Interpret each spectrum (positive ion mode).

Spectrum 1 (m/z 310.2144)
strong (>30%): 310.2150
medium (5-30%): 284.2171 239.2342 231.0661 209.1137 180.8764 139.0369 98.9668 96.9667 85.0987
Composition C16H33KNO2+; not identified further. Another ion of the same compound would help confirm this. Retention 1052 s.

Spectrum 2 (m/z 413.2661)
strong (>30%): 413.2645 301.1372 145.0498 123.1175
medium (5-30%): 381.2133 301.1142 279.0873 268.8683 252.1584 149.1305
Ion formula probably C24H38NaO4+. Retention 1054 s.

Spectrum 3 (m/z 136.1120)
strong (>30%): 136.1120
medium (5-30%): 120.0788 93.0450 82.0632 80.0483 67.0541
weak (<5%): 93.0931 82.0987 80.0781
Ion formula probably C9H14N+. Retention 1057 s.

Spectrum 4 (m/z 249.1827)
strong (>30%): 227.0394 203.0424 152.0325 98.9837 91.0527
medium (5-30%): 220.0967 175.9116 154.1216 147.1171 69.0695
Low-mass fragments fit 69.0695 C5H9+. No formula scored well. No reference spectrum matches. Retention 1057 s.

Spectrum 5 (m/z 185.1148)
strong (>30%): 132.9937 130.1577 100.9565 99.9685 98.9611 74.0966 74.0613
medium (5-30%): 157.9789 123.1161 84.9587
Low-mass fragments fit 123.1161 C9H15+, 74.0966 C4H12N+. No formula scored well. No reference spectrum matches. Retention 1057 s.

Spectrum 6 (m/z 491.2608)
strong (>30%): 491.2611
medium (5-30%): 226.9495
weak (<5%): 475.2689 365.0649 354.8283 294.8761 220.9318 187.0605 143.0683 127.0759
Ion formula probably C25H40NaO8+. Retention 1060 s.

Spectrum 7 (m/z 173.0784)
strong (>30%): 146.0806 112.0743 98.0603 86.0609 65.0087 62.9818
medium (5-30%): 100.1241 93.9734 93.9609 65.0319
Low-mass fragments fit 98.0603 C5H8NO+. No formula scored well. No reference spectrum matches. Retention 1060 s.

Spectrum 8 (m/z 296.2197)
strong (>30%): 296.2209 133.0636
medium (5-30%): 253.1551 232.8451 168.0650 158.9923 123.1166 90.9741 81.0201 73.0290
Low-mass fragments fit 73.0290 C3H5O2+. No formula scored well. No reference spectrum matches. Retention 1062 s.

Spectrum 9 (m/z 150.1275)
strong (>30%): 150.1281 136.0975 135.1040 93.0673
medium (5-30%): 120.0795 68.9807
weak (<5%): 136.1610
Ion formula probably C10H16N+. Some main peaks are unassigned, so the spectrum may be mixed. Retention 1063 s.

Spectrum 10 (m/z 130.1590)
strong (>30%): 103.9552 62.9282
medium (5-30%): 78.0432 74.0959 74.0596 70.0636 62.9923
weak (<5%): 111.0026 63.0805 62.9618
Ion formula probably C8H20N+. A better scan would help confirm this. Some main peaks are unassigned, so the spectrum may be mixed. Retention 1065 s.

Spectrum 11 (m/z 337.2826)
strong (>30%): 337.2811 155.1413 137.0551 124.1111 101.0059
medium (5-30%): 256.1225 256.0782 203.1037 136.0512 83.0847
Low-mass fragments fit 124.1111 C8H14N+, 83.0847 C6H11+. No formula scored well. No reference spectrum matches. Retention 1066 s.

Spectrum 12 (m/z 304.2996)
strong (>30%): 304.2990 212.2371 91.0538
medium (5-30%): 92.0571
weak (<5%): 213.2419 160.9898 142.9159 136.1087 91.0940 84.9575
Benzododecinium, CCCCCCCCCCCC[N+](C)(C)Cc1ccccc1 or a close isomer (C21H38N, [M]+). Class: Benzene and substituted derivatives. A better scan would help confirm this. Estimated probability 0.90. Retention 1068 s.
Ranked candidates for C21H38N [M]+: 0.90 Benzododecinium, CCCCCCCCCCCC[N+](C)(C)Cc1ccccc1; 0.10 something else
Assigned peaks: 91.0538 C7H7+; 212.2371 C14H30N+ (loss of C7H8); 304.2990 precursor

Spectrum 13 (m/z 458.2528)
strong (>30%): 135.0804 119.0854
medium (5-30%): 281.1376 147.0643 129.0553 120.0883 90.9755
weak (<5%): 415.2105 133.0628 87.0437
Low-mass fragments fit 129.0553 C6H9O3+, 119.0854 C9H11+. No formula scored well. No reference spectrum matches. Retention 1068 s.

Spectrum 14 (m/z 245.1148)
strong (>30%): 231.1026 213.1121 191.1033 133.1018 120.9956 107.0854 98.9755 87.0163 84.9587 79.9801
Low-mass fragments fit 133.1018 C10H13+, 107.0854 C8H11+. No formula scored well. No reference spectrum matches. Retention 1068 s.

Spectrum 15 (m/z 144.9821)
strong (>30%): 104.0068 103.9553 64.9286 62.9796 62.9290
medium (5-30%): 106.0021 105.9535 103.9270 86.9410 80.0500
Likely inorganic or metal-containing ion. Estimated probability 0.80. Retention 1071 s.

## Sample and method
Source: Homo sapiens
Instrument: 6540 Q-TOF LC/MS
Material: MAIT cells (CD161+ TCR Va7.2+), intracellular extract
Treatment: IL-12/IL-18 plus anti-CD3/CD28
Time: 16 h
Dataset: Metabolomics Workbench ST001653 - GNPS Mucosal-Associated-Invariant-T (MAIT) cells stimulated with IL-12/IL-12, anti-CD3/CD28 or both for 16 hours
